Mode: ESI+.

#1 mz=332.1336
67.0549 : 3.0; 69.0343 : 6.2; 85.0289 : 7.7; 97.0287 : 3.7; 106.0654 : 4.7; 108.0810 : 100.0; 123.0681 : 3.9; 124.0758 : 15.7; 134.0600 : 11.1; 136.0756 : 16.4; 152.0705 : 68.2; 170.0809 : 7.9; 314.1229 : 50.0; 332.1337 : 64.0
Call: [M+H]+ of C14H21NO8; a weak lead is Pyridoxine + O-Hex, Cc1ncc(COC2OC(CO)C(O)C(O)C2O)c(CO)c1O or something close to it. Likely class: Pyridines and derivatives. CE 27.5.
Possible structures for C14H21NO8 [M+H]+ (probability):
- Pyridoxine + O-Hex, Cc1ncc(COC2OC(CO)C(O)C(O)C2O)c(CO)c1O, p=0.24
- Cc1ncc(COCC2OC(O)C(O)C(O)C2O)c(CO)c1O, p=0.06
- Cc1ncc(COC2(CO)OC(CO)C(O)C2O)c(CO)c1O, p=0.04
- none of these, p=0.66
Fragment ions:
- 69.0343: C4H5O+
- 85.0289: C4H5O2+
- 106.0654: C7H8N+
- 108.0810: C7H10N+
- 124.0758: C7H10NO+
- 134.0600: C8H8NO+ loss of C6H14O7
- 136.0756: C8H10NO+ loss of C6H12O7
- 152.0705: C8H10NO2+ loss of C6H12O6
- 170.0809: C8H12NO3+ loss of C6H10O5
- 314.1229: C14H20NO7+ loss of H2O
- 332.1337: C14H22NO8+ precursor

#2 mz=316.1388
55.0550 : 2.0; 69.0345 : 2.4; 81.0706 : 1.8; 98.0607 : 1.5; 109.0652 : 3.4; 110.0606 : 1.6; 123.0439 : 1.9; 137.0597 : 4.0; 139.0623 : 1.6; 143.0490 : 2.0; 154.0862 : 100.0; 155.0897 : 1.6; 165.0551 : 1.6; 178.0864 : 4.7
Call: Likely formula C14H21NO7 ([M+H]+, ion C14H22NO7+). CE 27.5.
Fragment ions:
- 137.0597: C8H9O2+ loss of C6H13NO5
- 154.0862: C8H12NO2+ loss of C6H10O5
- 178.0864: C10H12NO2+ loss of C4H10O5

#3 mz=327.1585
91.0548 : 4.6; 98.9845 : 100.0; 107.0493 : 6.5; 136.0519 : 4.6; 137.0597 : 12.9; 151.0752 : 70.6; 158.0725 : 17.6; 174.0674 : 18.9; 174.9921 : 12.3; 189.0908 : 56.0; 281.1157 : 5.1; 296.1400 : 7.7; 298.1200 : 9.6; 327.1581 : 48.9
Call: Composition C20H23O4+; not identified further. CE 27.5.
Fragment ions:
- 91.0548: C7H7+
- 107.0493: C7H7O+
- 137.0597: C8H9O2+ loss of C12H14O2
- 151.0752: C9H11O2+ loss of C11H12O2
- 158.0725: C11H10O+•
- 174.0674: C11H10O2+•
- 189.0908: C12H13O2+ loss of C8H10O2
- 327.1581: C20H23O4+ precursor

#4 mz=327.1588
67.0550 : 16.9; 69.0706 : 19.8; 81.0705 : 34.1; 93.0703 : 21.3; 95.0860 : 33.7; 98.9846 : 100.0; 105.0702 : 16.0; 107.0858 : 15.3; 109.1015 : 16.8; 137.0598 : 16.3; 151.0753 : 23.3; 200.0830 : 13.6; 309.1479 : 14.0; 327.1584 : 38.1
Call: Composition C20H23O4+; not identified further. CE 27.5.
Possible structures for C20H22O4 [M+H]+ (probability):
- CC=Cc1cc(OC)c2c(c1)C(C)C(c1ccc(O)c(OC)c1)O2, p=0.08
- C=CCc1cc(OC)c(C=CC=Cc2oc(CC=C)cc2OC)o1, p=0.06
- none of these, p=0.86
Fragment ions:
- 67.0550: C5H7+
- 69.0706: C5H9+
- 81.0705: C6H9+
- 93.0703: C7H9+
- 95.0860: C7H11+
- 105.0702: C8H9+
- 107.0858: C8H11+
- 109.1015: C8H13+
- 137.0598: C8H9O2+ loss of C12H14O2
- 151.0753: C9H11O2+ loss of C11H12O2
- 200.0830: C13H12O2+•
- 309.1479: C20H21O3+ loss of H2O
- 327.1584: C20H23O4+ precursor

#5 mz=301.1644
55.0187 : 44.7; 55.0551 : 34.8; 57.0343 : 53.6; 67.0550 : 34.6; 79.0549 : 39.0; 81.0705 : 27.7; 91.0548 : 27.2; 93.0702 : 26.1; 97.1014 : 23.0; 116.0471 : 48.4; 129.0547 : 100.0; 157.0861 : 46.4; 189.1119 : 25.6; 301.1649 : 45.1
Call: Likely formula C15H24O6 ([M+H]+, ion C15H25O6+). CE 27.5.
Possible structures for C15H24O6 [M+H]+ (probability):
- bis(oxiran-2-ylmethyl) nonanedioate, O=C(CCCCCCCC(=O)OCC1CO1)OCC1CO1, p=0.49
- 2-[[2,3-bis(oxiran-2-ylmethoxy)cyclohexyl]oxymethyl]oxirane, C1CC(OCC2CO2)C(OCC2CO2)C(OCC2CO2)C1, p=0.05
- none of these, p=0.46
Fragment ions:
- 55.0187: C3H3O+
- 55.0551: C4H7+
- 57.0343: C3H5O+
- 67.0550: C5H7+
- 79.0549: C6H7+
- 81.0705: C6H9+
- 91.0548: C7H7+
- 93.0702: C7H9+
- 97.1014: C7H13+
- 129.0547: C6H9O3+ loss of C9H16O3
- 157.0861: C8H13O3+ loss of C7H12O3
- 189.1119: C9H17O4+ loss of C6H8O2
- 301.1649: C15H25O6+ precursor

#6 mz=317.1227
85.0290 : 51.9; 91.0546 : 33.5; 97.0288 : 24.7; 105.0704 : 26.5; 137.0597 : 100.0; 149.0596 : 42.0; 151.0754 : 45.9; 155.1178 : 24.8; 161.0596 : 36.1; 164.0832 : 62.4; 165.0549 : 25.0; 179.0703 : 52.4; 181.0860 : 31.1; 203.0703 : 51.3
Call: [M+H]+ of C14H20O8; a weak lead is Hydroxytyrosol 1-O-glucoside, OCC1OC(OCCc2ccc(O)c(O)c2)C(O)C(O)C1O or something close to it. CE 27.5.
Possible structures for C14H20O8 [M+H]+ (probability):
- Hydroxytyrosol 1-O-glucoside, OCC1OC(OCCc2ccc(O)c(O)c2)C(O)C(O)C1O, p=0.11
- none of these, p=0.89
Fragment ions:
- 85.0290: C4H5O2+
- 91.0546: C7H7+
- 97.0288: C5H5O2+
- 105.0704: C8H9+
- 137.0597: C8H9O2+ loss of C6H12O6
- 149.0596: C9H9O2+ loss of C5H12O6
- 151.0754: C9H11O2+ loss of C5H10O6
- 161.0596: C10H9O2+ loss of C4H12O6
- 164.0832: C10H12O2+•
- 165.0549: C9H9O3+ loss of C5H12O5
- 179.0703: C10H11O3+ loss of C4H10O5
- 181.0860: C10H13O3+ loss of C4H8O5
- 203.0703: C12H11O3+ loss of C2H10O5

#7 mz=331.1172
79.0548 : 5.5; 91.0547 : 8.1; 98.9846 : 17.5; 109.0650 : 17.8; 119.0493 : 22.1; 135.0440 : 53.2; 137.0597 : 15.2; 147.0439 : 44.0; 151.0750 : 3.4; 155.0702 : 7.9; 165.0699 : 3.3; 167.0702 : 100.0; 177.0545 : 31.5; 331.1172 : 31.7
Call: Tentatively COc1cc(OC)c2c(c1)OC(c1ccc3c(c1)OCO3)C(O)C2 (C18H18O6, [M+H]+). CE 27.5.
Possible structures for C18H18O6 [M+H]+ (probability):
- COc1cc(OC)c2c(c1)OC(c1ccc3c(c1)OCO3)C(O)C2, p=0.65
- COc1cc(O)c(CC2OC2c2ccc3c(c2)OCO3)c(OC)c1, p=0.04
- none of these, p=0.31
Fragment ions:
- 79.0548: C6H7+
- 91.0547: C7H7+
- 109.0650: C7H9O+
- 119.0493: C8H7O+
- 135.0440: C8H7O2+ loss of C10H12O4
- 137.0597: C8H9O2+ loss of C10H10O4
- 147.0439: C9H7O2+ loss of C9H12O4
- 155.0702: C8H11O3+ loss of C10H8O3
- 167.0702: C9H11O3+ loss of C9H8O3
- 177.0545: C10H9O3+ loss of C8H10O3
- 331.1172: C18H19O6+ precursor

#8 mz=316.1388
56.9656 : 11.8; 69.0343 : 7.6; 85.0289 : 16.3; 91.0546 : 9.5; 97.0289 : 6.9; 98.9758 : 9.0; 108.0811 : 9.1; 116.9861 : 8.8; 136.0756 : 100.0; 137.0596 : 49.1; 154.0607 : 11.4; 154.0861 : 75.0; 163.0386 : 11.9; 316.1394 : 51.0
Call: Likely formula C14H21NO7 ([M+H]+, ion C14H22NO7+). CE 27.5.
Fragment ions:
- 69.0343: C4H5O+
- 85.0289: C4H5O2+
- 91.0546: C7H7+
- 97.0289: C5H5O2+
- 108.0811: C7H10N+
- 136.0756: C8H10NO+ loss of C6H12O6
- 137.0596: C8H9O2+ loss of C6H13NO5
- 154.0861: C8H12NO2+ loss of C6H10O5
- 163.0386: C9H7O3+ loss of C5H15NO4
- 316.1394: C14H22NO7+ precursor

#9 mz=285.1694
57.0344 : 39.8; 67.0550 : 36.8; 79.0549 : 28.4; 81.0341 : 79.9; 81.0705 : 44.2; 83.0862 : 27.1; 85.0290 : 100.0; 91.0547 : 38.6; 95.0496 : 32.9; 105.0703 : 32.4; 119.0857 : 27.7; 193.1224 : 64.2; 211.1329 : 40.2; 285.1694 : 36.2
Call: Likely formula C15H24O5 ([M+H]+, ion C15H25O5+). Likely class: Fatty Acyls. CE 27.5.
Possible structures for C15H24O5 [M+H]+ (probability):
- O=C(CCCCCCCc1ccco1)OCC(O)CO (in silico), p=0.11
- CCC=CCC1C(=O)CCC1CC(=O)OCC(O)CO, p=0.10
- none of these, p=0.79
Fragment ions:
- 57.0344: C3H5O+
- 67.0550: C5H7+
- 79.0549: C6H7+
- 81.0341: C5H5O+
- 81.0705: C6H9+
- 83.0862: C6H11+
- 85.0290: C4H5O2+
- 91.0547: C7H7+ loss of C8H18O5
- 95.0496: C6H7O+ loss of C9H18O4
- 105.0703: C8H9+ loss of C7H16O5
- 119.0857: C9H11+ loss of C6H14O5
- 193.1224: C12H17O2+ loss of C3H8O3
- 211.1329: C12H19O3+ loss of C3H6O2
- 285.1694: C15H25O5+ precursor

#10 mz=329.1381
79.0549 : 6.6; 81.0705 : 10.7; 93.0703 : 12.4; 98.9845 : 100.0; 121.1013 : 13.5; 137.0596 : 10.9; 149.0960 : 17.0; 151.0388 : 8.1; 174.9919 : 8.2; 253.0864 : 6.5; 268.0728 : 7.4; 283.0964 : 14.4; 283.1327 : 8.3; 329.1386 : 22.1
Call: Tentative composition C19H21O5+. CE 27.5.

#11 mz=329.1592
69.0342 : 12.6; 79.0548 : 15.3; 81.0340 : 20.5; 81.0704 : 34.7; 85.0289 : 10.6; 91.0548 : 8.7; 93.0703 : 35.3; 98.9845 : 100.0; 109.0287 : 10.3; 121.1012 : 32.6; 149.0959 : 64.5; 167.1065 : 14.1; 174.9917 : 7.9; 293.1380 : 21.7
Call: Tentative composition C16H25O7+. CE 27.5.
Fragment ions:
- 69.0342: C4H5O+
- 79.0548: C6H7+
- 81.0340: C5H5O+
- 81.0704: C6H9+
- 85.0289: C4H5O2+
- 91.0548: C7H7+
- 93.0703: C7H9+
- 109.0287: C6H5O2+
- 121.1012: C9H13+
- 149.0959: C10H13O+ loss of C6H12O6
- 167.1065: C10H15O2+ loss of C6H10O5
- 293.1380: C16H21O5+ loss of 2 H2O

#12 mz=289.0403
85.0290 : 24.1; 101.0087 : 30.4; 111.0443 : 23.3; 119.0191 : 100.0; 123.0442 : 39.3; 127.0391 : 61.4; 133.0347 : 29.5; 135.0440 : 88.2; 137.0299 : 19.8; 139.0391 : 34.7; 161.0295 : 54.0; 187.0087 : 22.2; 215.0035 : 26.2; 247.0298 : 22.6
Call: Precursor loses C2H2O to 247.0298. Fragments with one fitting formula: 85.0290 C4H5O2+. CE 27.5.

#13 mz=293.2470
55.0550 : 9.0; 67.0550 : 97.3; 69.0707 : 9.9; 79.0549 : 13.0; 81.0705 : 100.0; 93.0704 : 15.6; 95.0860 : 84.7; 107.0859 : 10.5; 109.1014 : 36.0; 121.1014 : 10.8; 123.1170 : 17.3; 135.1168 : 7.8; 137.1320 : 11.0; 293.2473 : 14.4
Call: Tentatively the lipid FA 18:3 methyl ester (C19H32O2, [M+H]+). CE 27.5.
Fragment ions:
- 55.0550: C4H7+
- 67.0550: C5H7+
- 69.0707: C5H9+
- 79.0549: C6H7+
- 81.0705: C6H9+
- 93.0704: C7H9+
- 95.0860: C7H11+ loss of C12H22O2
- 107.0859: C8H11+ loss of C11H22O2
- 109.1014: C8H13+ loss of C11H20O2
- 121.1014: C9H13+ loss of C10H20O2
- 123.1170: C9H15+ loss of C10H18O2
- 135.1168: C10H15+ loss of C9H18O2
- 137.1320: C10H17+ loss of C9H16O2
- 293.2473: C19H33O2+ precursor

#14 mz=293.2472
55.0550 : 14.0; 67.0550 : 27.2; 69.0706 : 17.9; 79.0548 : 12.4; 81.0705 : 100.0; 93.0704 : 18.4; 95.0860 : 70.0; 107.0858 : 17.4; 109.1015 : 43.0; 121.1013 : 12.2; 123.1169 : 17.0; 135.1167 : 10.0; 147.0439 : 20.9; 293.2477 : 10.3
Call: Tentatively the lipid FA 18:3 methyl ester (C19H32O2, [M+H]+). CE 27.5.
Fragment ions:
- 55.0550: C4H7+
- 67.0550: C5H7+
- 69.0706: C5H9+
- 79.0548: C6H7+
- 81.0705: C6H9+
- 93.0704: C7H9+
- 95.0860: C7H11+ loss of C12H22O2
- 107.0858: C8H11+ loss of C11H22O2
- 109.1015: C8H13+ loss of C11H20O2
- 121.1013: C9H13+ loss of C10H20O2
- 123.1169: C9H15+ loss of C10H18O2
- 135.1167: C10H15+ loss of C9H18O2
- 293.2477: C19H33O2+ precursor

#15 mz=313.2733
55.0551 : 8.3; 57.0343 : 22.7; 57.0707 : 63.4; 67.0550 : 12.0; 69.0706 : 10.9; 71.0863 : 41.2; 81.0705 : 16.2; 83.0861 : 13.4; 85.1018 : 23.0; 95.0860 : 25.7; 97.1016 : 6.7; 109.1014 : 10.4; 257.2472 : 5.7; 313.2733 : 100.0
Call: Probably MG 16:0, C19H38O4, as [M+H-H2O]+. CE 27.5.
Fragment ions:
- 55.0551: C4H7+
- 57.0343: C3H5O+
- 57.0707: C4H9+
- 67.0550: C5H7+
- 69.0706: C5H9+
- 71.0863: C5H11+
- 81.0705: C6H9+
- 83.0861: C6H11+
- 85.1018: C6H13+
- 95.0860: C7H11+
- 97.1016: C7H13+
- 109.1014: C8H13+
- 257.2472: C16H33O2+ loss of C3H4O
- 313.2733: C19H37O3+ precursor

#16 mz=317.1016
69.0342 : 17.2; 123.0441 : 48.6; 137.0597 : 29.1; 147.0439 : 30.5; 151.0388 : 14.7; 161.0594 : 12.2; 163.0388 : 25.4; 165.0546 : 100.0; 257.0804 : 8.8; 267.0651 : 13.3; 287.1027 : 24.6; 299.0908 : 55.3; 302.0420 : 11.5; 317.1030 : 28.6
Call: Tentative composition C17H17O6+. The call may need more than this one scan. CE 27.5.
Fragment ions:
- 69.0342: C4H5O+
- 123.0441: C7H7O2+ loss of C10H10O4
- 137.0597: C8H9O2+ loss of C9H8O4
- 147.0439: C9H7O2+ loss of C8H10O4
- 151.0388: C8H7O3+ loss of C9H10O3
- 161.0594: C10H9O2+ loss of C7H8O4
- 163.0388: C9H7O3+ loss of C8H10O3
- 165.0546: C9H9O3+ loss of C8H8O3
- 257.0804: C15H13O4+ loss of C2H4O2
- 267.0651: C16H11O4+ loss of CH6O2
- 299.0908: C17H15O5+ loss of H2O
- 317.1030: C17H17O6+ precursor

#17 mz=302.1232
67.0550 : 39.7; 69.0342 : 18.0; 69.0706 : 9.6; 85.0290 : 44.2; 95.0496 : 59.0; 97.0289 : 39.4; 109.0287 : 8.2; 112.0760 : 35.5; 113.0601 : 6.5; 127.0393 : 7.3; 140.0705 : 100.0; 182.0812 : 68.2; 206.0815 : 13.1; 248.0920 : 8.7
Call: Likely formula C13H19NO7 ([M+H]+, ion C13H20NO7+). CE 27.5.
Possible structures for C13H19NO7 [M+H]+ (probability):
- CCC1=C(C)C(=O)N(C2OC(CO)C(O)C(O)C2O)C1=O, p=0.39
- none of these, p=0.61
Fragment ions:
- 67.0550: C5H7+
- 69.0342: C4H5O+
- 69.0706: C5H9+
- 85.0290: C4H5O2+
- 95.0496: C6H7O+
- 97.0289: C5H5O2+
- 109.0287: C6H5O2+ loss of C7H15NO5
- 112.0760: C6H10NO+ loss of C7H10O6
- 113.0601: C6H9O2+ loss of C7H11NO5
- 127.0393: C6H7O3+ loss of C7H13NO4
- 140.0705: C7H10NO2+ loss of C6H10O5
- 182.0812: C9H12NO3+ loss of C4H8O4
- 206.0815: C11H12NO3+ loss of C2H8O4
- 248.0920: C13H14NO4+ loss of 3 H2O

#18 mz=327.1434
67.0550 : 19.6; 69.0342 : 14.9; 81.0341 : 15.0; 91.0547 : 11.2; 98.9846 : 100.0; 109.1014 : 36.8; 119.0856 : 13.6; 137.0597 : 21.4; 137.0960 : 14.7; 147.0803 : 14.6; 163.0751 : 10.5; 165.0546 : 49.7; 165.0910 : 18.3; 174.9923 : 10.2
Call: Tentative composition C16H23O7+. CE 27.5.
Fragment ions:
- 67.0550: C5H7+
- 69.0342: C4H5O+
- 81.0341: C5H5O+
- 91.0547: C7H7+
- 109.1014: C8H13+
- 119.0856: C9H11+
- 137.0597: C8H9O2+ loss of C8H14O5
- 137.0960: C9H13O+ loss of C7H10O6
- 147.0803: C10H11O+ loss of C6H12O6
- 163.0751: C10H11O2+ loss of C6H12O5
- 165.0546: C9H9O3+ loss of C7H14O4
- 165.0910: C10H13O2+ loss of C6H10O5

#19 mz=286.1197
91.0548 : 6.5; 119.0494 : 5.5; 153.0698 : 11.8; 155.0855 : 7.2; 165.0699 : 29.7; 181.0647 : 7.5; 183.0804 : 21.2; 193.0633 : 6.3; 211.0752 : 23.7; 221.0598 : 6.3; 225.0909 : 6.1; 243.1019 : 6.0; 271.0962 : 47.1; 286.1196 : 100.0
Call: Likely calcium adduct ion: CaC11H22N2O4+. CE 27.5.

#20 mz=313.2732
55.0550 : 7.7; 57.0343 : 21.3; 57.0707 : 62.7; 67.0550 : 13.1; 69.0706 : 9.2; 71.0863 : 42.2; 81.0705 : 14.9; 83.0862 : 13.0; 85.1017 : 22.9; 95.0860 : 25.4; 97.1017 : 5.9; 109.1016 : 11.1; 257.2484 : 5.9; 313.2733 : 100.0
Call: Probably MG 16:0, C19H38O4, as [M+H-H2O]+. CE 27.5.
Fragment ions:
- 55.0550: C4H7+
- 57.0343: C3H5O+
- 57.0707: C4H9+
- 67.0550: C5H7+
- 69.0706: C5H9+
- 71.0863: C5H11+
- 81.0705: C6H9+
- 83.0862: C6H11+
- 85.1017: C6H13+
- 95.0860: C7H11+
- 97.1017: C7H13+
- 109.1016: C8H13+
- 257.2484: C16H33O2+ loss of C3H4O
- 313.2733: C19H37O3+ precursor

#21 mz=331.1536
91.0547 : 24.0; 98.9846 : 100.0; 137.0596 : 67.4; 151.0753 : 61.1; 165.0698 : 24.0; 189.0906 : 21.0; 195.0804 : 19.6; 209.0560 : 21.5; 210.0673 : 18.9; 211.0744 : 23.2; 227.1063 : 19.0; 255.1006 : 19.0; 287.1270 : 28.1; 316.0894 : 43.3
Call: Likely formula C19H22O5 ([M+H]+, ion C19H23O5+). CE 27.5.
Fragment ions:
- 91.0547: C7H7+
- 137.0596: C8H9O2+ loss of C11H14O3
- 151.0753: C9H11O2+ loss of C10H12O3
- 165.0698: C13H9+ loss of C6H14O5
- 189.0906: C12H13O2+ loss of C7H10O3
- 195.0804: C14H11O+ loss of C5H12O4
- 210.0673: C14H10O2+•
- 227.1063: C15H15O2+ loss of C4H8O3

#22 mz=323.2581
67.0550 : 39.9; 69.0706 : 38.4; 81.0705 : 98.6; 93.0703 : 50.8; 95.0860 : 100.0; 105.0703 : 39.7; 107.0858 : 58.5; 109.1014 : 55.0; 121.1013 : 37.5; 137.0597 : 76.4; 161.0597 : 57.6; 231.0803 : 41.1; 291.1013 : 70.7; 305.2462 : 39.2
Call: Likely formula C20H34O3 ([M+H]+, ion C20H35O3+). CE 27.5.
Fragment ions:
- 67.0550: C5H7+
- 69.0706: C5H9+
- 81.0705: C6H9+
- 93.0703: C7H9+
- 95.0860: C7H11+
- 105.0703: C8H9+
- 107.0858: C8H11+
- 109.1014: C8H13+
- 121.1013: C9H13+
- 137.0597: C8H9O2+ loss of C12H26O

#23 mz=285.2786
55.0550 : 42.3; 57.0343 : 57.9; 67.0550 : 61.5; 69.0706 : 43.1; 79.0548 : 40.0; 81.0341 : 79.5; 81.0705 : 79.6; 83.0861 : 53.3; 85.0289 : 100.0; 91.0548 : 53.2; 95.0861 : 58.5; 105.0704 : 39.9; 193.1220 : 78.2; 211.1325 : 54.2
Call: Likely formula C18H36O2 ([M+H]+, ion C18H37O2+). CE 27.5.

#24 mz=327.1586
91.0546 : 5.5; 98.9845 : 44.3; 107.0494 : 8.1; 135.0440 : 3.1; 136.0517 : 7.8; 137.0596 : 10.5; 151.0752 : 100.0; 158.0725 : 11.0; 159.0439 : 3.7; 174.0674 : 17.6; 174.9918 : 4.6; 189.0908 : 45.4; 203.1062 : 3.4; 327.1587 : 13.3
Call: [M+H]+ of C20H22O4; a weak lead is COc1ccc(C=CC=Cc2ccc(OC)c(OC)c2)cc1OC or something close to it. CE 27.5.
Possible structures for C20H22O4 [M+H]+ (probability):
- COc1ccc(C=CC=Cc2ccc(OC)c(OC)c2)cc1OC, p=0.35
- COc1ccc(C2C=CCc3cc(OC)c(OC)cc32)cc1OC, p=0.03
- none of these, p=0.62
Fragment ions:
- 91.0546: C7H7+
- 107.0494: C7H7O+
- 137.0596: C8H9O2+ loss of C12H14O2
- 151.0752: C9H11O2+ loss of C11H12O2
- 158.0725: C11H10O+•
- 174.0674: C11H10O2+•
- 189.0908: C12H13O2+ loss of C8H10O2
- 327.1587: C20H23O4+ precursor

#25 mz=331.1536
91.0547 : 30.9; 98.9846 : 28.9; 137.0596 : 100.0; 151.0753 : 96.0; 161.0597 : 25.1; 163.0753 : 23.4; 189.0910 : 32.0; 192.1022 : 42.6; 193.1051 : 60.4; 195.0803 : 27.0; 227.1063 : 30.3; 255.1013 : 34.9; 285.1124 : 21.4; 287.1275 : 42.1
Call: Likely formula C19H22O5 ([M+H]+, ion C19H23O5+). CE 27.5.
Fragment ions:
- 91.0547: C7H7+
- 137.0596: C8H9O2+ loss of C11H14O3
- 151.0753: C9H11O2+ loss of C10H12O3
- 161.0597: C10H9O2+ loss of C9H14O3
- 163.0753: C10H11O2+ loss of C9H12O3
- 189.0910: C12H13O2+ loss of C7H10O3
- 195.0803: C14H11O+ loss of C5H12O4
- 227.1063: C15H15O2+ loss of C4H8O3
- 255.1013: C16H15O3+ loss of C3H8O2
- 285.1124: C17H17O4+ loss of C2H6O
- 287.1275: C17H19O4+ loss of C2H4O

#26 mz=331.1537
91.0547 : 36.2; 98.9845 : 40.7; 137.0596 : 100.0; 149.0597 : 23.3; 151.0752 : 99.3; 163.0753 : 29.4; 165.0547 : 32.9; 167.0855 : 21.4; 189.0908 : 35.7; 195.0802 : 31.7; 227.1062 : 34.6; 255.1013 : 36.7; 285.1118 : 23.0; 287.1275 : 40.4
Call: Likely formula C19H22O5 ([M+H]+, ion C19H23O5+). CE 27.5.
Fragment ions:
- 91.0547: C7H7+
- 137.0596: C8H9O2+ loss of C11H14O3
- 149.0597: C9H9O2+ loss of C10H14O3
- 151.0752: C9H11O2+ loss of C10H12O3
- 163.0753: C10H11O2+ loss of C9H12O3
- 165.0547: C9H9O3+ loss of C10H14O2
- 167.0855: C13H11+ loss of C6H12O5
- 189.0908: C12H13O2+ loss of C7H10O3
- 195.0802: C14H11O+ loss of C5H12O4
- 227.1062: C15H15O2+ loss of C4H8O3
- 255.1013: C16H15O3+ loss of C3H8O2
- 285.1118: C17H17O4+ loss of C2H6O
- 287.1275: C17H19O4+ loss of C2H4O

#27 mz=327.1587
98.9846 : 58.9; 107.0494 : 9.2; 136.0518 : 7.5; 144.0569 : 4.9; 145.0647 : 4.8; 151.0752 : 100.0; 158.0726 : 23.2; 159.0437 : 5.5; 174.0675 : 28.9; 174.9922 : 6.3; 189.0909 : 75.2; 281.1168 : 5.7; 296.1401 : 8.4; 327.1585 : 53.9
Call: [M+H]+ of C20H22O4; a weak lead is COc1ccc(C=CC=Cc2ccc(OC)c(OC)c2)cc1OC or something close to it. CE 27.5.
Possible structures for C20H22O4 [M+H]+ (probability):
- COc1ccc(C=CC=Cc2ccc(OC)c(OC)c2)cc1OC, p=0.35
- COc1ccc(C2C=CCc3cc(OC)c(OC)cc32)cc1OC, p=0.03
- none of these, p=0.62
Fragment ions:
- 107.0494: C7H7O+
- 145.0647: C10H9O+ loss of C10H14O3
- 151.0752: C9H11O2+ loss of C11H12O2
- 158.0726: C11H10O+•
- 159.0437: C10H7O2+ loss of C10H16O2
- 174.0675: C11H10O2+•
- 189.0909: C12H13O2+ loss of C8H10O2
- 281.1168: C18H17O3+ loss of C2H6O
- 327.1585: C20H23O4+ precursor

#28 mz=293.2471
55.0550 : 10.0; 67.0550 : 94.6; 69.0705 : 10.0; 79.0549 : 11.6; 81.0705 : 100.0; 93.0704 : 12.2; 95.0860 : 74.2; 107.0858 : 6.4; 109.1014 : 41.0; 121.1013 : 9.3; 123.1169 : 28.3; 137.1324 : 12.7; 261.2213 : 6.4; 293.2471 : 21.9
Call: Tentatively the lipid FA 18:3 methyl ester (C19H32O2, [M+H]+). CE 27.5.
Fragment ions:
- 55.0550: C4H7+
- 67.0550: C5H7+
- 69.0705: C5H9+
- 79.0549: C6H7+
- 81.0705: C6H9+
- 93.0704: C7H9+
- 95.0860: C7H11+ loss of C12H22O2
- 107.0858: C8H11+ loss of C11H22O2
- 109.1014: C8H13+ loss of C11H20O2
- 121.1013: C9H13+ loss of C10H20O2
- 123.1169: C9H15+ loss of C10H18O2
- 137.1324: C10H17+ loss of C9H16O2
- 261.2213: C18H29O+ loss of CH4O
- 293.2471: C19H33O2+ precursor

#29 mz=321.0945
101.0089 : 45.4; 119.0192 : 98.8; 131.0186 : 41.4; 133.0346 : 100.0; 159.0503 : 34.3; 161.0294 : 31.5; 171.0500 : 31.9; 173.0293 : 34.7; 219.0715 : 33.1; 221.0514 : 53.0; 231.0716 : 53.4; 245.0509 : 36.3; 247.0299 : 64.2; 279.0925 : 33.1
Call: Not annotated. CE 27.5.

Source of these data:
Species named by the depositors: Cinnamomum camphora
MS platform: Q Exactive
Title: Reference metabolome of Cinnamomum camphora, several tissues, redundant spectra removed
